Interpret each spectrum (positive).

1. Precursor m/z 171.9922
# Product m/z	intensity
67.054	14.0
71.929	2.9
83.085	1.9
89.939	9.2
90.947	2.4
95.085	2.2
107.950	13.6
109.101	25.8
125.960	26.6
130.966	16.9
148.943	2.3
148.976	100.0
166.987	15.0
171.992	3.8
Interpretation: Reads as inorganic or metal-containing ion. (p = 0.80). It comes off at 447 s.

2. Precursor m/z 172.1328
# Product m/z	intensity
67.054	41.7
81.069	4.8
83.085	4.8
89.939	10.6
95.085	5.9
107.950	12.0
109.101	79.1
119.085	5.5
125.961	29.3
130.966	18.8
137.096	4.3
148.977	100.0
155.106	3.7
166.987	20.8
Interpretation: Fragments: 119.085 C9H11+, 109.101 C8H13+, 95.085 C7H11+, 83.085 C6H11+, 81.069 C6H9+, 67.054 C5H7+. Ion C9H18NO2+, likely [M+NH4]+ of C9H14O2; structure open. Much of the strong signal is not assigned to this ion. It comes off at 528 s.

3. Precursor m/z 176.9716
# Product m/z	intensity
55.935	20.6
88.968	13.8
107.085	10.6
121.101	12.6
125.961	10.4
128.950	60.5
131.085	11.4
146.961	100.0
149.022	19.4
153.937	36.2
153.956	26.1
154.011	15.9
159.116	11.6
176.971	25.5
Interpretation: Reads as inorganic or metal-containing ion. (p = 0.80). It comes off at 474 s.

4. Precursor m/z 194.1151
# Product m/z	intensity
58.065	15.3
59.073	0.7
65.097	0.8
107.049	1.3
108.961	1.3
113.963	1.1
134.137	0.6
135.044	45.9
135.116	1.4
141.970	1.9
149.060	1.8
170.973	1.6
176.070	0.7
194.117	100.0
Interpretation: Main product ions: 135.044 C8H7O2+, 58.065 C3H8N+. Ion C11H16NO2+, likely [M+H]+ of C11H15NO2; structure open. (p = 0.86). It comes off at 453 s.
Chance of each structure for C11H15NO2 [M+H]+: Butyl 4-aminobenzoate, CCCCOC(=O)c1ccc(N)cc1, p=0.26; none of these, p=0.74

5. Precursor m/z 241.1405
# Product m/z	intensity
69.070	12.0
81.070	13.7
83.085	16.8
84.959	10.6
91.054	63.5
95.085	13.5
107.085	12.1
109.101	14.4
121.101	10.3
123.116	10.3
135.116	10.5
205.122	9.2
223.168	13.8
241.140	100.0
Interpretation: Candidate ion formulas, none certain: C11H22NaO4+ (score 0.11, explains 74%). It comes off at 495 s.

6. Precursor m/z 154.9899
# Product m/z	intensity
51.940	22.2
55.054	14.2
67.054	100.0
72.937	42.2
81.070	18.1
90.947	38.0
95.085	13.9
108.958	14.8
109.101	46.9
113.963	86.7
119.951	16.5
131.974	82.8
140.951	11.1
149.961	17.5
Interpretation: Reads as iron adduct ion (FeC4H7N2O+). (p = 0.96). It comes off at 512 s.

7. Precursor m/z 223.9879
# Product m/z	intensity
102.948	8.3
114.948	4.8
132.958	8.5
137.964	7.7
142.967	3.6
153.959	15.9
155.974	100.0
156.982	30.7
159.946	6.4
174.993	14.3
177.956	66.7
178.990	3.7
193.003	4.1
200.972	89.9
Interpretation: Reads as inorganic or metal-containing ion. (p = 0.80). It comes off at 427 s.

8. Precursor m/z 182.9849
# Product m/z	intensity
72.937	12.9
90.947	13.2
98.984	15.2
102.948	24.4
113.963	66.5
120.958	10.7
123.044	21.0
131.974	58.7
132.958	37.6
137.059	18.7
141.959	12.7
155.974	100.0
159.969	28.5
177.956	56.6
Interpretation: Reads as inorganic or metal-containing ion. (p = 0.80). It comes off at 550 s.

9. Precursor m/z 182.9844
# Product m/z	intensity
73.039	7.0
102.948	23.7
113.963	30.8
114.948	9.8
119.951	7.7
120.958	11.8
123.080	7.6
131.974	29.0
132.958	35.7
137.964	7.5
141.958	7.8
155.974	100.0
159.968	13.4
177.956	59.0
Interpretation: Reads as inorganic or metal-containing ion. (p = 0.80). It comes off at 446 s.

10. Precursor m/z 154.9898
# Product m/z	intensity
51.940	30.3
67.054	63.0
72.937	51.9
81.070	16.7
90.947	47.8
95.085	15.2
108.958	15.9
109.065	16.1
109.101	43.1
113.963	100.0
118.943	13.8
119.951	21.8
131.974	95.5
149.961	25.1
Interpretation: Reads as iron adduct ion (FeC4H7N2O+). (p = 0.95). It comes off at 484 s.

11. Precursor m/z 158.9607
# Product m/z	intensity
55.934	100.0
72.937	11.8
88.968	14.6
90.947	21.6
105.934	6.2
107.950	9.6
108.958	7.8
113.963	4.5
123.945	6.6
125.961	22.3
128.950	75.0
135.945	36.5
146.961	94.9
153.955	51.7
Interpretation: Reads as inorganic or metal-containing ion. (p = 0.80). It comes off at 444 s.

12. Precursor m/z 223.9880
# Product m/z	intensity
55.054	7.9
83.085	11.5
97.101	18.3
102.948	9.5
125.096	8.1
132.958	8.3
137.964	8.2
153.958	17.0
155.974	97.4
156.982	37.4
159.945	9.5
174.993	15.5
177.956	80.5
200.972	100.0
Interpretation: Reads as inorganic or metal-containing ion. (p = 0.80). It comes off at 452 s.

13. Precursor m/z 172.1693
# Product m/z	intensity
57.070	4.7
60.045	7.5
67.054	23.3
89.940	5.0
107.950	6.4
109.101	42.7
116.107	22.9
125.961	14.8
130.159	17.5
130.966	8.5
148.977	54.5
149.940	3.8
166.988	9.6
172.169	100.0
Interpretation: Neutral losses: C2H2O to 130.159, C4H8 to 116.107. Peaks explained: 130.159 C8H20N+, 116.107 C6H14NO+, 109.101 C8H13+, 67.054 C5H7+, 60.045 C2H6NO+, 57.070 C4H9+. Ion C10H22NO+, likely [M+H]+ of C10H21NO; structure open. (p = 0.81). It comes off at 531 s.

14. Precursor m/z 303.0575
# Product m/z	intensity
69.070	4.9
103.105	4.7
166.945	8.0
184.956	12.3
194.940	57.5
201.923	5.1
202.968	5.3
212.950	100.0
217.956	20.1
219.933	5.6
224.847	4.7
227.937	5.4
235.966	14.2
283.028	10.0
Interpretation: Reads as inorganic or metal-containing ion. (p = 0.80). It comes off at 450 s.

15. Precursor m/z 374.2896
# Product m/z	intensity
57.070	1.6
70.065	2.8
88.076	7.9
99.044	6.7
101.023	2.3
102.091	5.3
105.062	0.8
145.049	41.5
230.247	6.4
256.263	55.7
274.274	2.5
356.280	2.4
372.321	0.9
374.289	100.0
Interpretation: Fragments: 256.263 C16H34NO+, 145.049 C6H9O4+, 99.044 C5H7O2+, 88.076 C4H10NO+. Best ion formula, uncertain: C20H40NO5+. (p = 0.64). It comes off at 534 s.
Chance of each structure for C20H39NO5 [M+H]+: CCCCCCCCCCCCN(CCO)CCOC(=O)CCC(=O)O (in silico), p=0.13; none of these, p=0.87

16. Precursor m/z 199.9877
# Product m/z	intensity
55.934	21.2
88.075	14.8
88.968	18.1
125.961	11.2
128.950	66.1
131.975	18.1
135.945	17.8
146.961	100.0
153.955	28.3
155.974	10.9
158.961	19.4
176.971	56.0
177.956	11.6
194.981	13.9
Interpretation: Reads as inorganic or metal-containing ion. (p = 0.80). It comes off at 470 s.

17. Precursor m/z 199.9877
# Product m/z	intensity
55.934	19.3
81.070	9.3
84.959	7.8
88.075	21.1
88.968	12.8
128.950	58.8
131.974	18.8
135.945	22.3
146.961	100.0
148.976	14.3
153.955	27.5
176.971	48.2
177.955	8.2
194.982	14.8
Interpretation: Reads as inorganic or metal-containing ion. (p = 0.80). It comes off at 493 s.

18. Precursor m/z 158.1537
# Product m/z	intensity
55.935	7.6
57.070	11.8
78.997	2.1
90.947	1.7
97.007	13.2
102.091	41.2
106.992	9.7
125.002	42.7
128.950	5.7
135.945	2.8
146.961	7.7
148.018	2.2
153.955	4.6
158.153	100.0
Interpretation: Neutral losses: C4H8 to 102.091. Main product ions: 102.091 C5H12NO+, 57.070 C4H9+. Ion C9H20NO+, likely [M+H]+ of C9H19NO; structure open. It comes off at 544 s.

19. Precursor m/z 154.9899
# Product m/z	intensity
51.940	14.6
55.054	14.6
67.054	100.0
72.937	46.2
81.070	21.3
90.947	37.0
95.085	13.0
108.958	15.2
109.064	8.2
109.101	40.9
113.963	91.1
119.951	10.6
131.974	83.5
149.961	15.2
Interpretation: Reads as iron adduct ion (FeC4H7N2O+). (p = 0.96). It comes off at 547 s.

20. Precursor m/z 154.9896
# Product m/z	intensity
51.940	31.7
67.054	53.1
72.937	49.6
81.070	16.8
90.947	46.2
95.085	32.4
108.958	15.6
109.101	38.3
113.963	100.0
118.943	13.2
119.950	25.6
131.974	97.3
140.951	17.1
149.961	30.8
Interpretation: Reads as iron adduct ion (FeC4H7N2O+). (p = 0.95). It comes off at 445 s.

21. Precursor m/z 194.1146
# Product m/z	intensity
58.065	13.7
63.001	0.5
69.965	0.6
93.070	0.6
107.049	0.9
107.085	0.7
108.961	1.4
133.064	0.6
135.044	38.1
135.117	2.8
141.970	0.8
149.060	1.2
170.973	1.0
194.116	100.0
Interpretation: Unknown. It comes off at 547 s.

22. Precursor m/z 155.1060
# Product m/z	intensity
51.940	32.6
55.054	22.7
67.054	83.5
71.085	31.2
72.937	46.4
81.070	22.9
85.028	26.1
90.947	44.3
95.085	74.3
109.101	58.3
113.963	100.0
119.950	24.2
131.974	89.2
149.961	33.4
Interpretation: Neutral losses: CH2O2 to 109.101, C2H4O2 to 95.085. Ion formula C9H15O2+; adduct and structure open. A better scan would help confirm this. Much of the strong signal is not assigned to this ion. It comes off at 443 s.

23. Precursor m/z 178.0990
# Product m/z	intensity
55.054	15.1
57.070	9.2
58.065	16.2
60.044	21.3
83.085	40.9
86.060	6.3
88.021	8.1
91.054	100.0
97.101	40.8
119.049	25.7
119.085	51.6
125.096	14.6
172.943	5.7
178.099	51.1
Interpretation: Ion formula C8H17ClNO+; adduct and structure open. A better scan would help confirm this. It comes off at 431 s.

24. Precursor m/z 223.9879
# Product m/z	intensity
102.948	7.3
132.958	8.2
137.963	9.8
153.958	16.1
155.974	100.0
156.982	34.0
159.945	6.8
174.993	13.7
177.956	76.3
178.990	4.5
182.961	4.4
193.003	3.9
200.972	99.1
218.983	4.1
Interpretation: Reads as inorganic or metal-containing ion. (p = 0.80). It comes off at 508 s.

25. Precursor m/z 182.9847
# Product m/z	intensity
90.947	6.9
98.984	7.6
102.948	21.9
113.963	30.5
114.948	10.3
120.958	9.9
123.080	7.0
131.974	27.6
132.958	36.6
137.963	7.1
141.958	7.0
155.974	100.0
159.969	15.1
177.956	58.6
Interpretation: Reads as inorganic or metal-containing ion. (p = 0.80). It comes off at 484 s.

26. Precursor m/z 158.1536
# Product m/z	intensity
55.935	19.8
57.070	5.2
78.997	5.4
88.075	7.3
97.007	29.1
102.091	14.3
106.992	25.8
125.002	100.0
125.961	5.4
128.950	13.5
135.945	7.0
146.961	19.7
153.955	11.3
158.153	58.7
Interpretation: Neutral losses: C4H8 to 102.091. Fragment formulas: 102.091 C5H12NO+, 88.075 C4H10NO+, 57.070 C4H9+. Best ion formula, uncertain: C9H20NO+. Much of the strong signal is not assigned to this ion. It comes off at 507 s.

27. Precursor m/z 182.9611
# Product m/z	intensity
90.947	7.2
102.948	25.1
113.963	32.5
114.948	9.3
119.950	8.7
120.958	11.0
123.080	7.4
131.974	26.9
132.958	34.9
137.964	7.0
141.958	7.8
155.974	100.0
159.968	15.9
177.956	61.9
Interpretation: Reads as inorganic or metal-containing ion. (p = 0.80). It comes off at 442 s.

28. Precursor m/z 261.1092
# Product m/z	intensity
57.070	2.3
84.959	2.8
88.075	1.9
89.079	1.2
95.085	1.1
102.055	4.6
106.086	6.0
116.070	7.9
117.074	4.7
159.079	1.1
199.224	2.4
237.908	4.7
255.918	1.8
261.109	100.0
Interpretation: Best ion formula, uncertain: C13H18NaO4+. A better scan would help confirm this. It comes off at 463 s.

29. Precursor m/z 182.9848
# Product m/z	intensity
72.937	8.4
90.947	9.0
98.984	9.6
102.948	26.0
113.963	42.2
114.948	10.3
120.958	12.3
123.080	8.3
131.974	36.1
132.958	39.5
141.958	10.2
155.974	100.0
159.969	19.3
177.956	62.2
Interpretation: Reads as inorganic or metal-containing ion. (p = 0.80). It comes off at 518 s.

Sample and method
Method: laboratory 16
Run type: blank
Data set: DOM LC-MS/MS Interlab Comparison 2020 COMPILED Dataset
